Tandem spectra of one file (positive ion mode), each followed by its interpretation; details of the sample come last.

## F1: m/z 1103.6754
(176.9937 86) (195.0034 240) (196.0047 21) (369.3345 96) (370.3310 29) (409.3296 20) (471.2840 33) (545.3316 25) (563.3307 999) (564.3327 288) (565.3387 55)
Ion formula C52H106NaO18P2+; adduct and structure open. Another ion of the same compound would help confirm this. Much of the strong signal is not assigned to this ion. RT = 7.5 min

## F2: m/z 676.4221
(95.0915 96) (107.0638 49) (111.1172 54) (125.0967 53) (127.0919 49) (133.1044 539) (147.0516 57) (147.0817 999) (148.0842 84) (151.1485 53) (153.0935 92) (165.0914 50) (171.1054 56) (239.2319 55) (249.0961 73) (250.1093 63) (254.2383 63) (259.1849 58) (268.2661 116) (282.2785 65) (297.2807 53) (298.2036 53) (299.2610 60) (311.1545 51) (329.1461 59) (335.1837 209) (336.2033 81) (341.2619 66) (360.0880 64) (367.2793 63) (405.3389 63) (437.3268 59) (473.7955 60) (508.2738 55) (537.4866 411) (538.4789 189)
By mass alone: 151.1485 C11H19+, 111.1172 C8H15+. RT = 8.3 min

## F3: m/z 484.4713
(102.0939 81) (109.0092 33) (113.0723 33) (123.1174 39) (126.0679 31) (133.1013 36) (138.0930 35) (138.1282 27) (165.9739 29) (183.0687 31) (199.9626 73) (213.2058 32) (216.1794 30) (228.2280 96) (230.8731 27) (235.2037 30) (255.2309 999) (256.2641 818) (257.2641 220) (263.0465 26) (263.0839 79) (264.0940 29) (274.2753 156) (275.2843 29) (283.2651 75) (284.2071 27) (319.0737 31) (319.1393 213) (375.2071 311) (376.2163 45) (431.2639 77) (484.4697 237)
Ion formula probably C30H62NO3+. (p = 0.60). RT = 8.6 min.
Peaks: 484.4697 precursor; 283.2651 C18H35O2+; 274.2753 C16H36NO2+; 256.2641 C16H34NO+; 255.2309 C16H31O2+

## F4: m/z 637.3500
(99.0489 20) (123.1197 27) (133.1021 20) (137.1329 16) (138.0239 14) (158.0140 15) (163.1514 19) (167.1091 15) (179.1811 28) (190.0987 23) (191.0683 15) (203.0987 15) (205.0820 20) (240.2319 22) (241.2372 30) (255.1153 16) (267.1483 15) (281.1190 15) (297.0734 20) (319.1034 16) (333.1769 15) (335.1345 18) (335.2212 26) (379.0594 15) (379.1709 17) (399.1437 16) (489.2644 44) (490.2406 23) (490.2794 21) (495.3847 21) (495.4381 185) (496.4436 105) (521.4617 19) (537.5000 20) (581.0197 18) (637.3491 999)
By mass alone: 137.1329 C10H17+, 133.1021 C10H13+. RT = 8.7 min

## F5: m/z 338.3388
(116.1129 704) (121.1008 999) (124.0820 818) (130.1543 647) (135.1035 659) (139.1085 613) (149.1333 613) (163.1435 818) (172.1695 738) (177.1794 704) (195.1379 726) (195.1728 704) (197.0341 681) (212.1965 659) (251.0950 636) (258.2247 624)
Ion formula probably C22H44NO+. This scan alone may not settle the call. Much of the strong signal is not assigned to this ion. RT = 9.0 min

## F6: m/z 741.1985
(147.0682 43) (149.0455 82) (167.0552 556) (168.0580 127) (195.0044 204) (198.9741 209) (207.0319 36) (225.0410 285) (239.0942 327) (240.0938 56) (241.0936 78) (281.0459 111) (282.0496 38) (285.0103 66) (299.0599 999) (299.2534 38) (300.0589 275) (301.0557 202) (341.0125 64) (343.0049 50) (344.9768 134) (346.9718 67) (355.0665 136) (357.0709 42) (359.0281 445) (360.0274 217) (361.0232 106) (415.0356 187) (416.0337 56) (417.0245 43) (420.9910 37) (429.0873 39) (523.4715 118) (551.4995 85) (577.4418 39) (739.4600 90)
Reads as siloxane background ion. (p = 0.95). RT = 9.0 min

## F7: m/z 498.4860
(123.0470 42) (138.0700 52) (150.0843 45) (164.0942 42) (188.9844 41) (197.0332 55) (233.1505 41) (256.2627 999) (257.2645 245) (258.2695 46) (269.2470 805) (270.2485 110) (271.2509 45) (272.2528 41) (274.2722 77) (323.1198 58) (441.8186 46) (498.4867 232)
Tentative formulas, best first: C31H64NO3+, score 0.52. Assuming C31H64NO3+: fragment formulas: 269.2470 C17H33O2+, 256.2627 C16H34NO+. RT = 10.4 min

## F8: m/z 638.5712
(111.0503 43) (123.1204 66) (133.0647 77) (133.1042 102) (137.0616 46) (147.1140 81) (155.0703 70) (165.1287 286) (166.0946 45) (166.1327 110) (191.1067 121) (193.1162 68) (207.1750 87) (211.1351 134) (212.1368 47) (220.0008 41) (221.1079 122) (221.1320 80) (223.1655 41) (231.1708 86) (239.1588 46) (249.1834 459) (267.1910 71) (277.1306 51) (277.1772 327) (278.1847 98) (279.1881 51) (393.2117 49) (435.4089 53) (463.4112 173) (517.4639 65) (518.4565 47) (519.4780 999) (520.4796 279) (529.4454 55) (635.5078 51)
Ion formula probably C39H76NO5+. RT = 10.4 min.
Peaks: 519.4780 C34H63O3+; 249.1834 C16H25O2+; 221.1320 C17H17+; 211.1351 C12H19O3+; 207.1750 C14H23O+; 191.1067 C12H15O2+; 165.1287 C11H17O+; 155.0703 C8H11O3+; 133.0647 C9H9O+

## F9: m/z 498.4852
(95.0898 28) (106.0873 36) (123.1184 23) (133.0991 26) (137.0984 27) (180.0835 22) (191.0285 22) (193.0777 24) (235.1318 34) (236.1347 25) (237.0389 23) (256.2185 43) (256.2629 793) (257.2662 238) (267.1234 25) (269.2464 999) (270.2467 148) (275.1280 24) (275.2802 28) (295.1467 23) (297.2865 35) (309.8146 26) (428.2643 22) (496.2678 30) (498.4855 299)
C31H64NO3+; most likely C31H63NO3 as [M+H]+. No structure assigned. (p = 0.74). RT = 11.2 min.
Possible structures for C31H63NO3 [M+H]+ (probability): 2-[dodecyl(2-hydroxyethyl)amino]ethyl pentadecanoate, CCCCCCCCCCCCCCC(=O)OCCN(CCO)CCCCCCCCCCCC: 36%; not listed: 64%
Peaks: 498.4855 precursor; 269.2464 C17H33O2+; 256.2629 C16H34NO+

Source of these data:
Sample origin: Bacillus subtilis
MS platform: maXis
Genotype: morphotype S
Strain: EA-CB0015
Project: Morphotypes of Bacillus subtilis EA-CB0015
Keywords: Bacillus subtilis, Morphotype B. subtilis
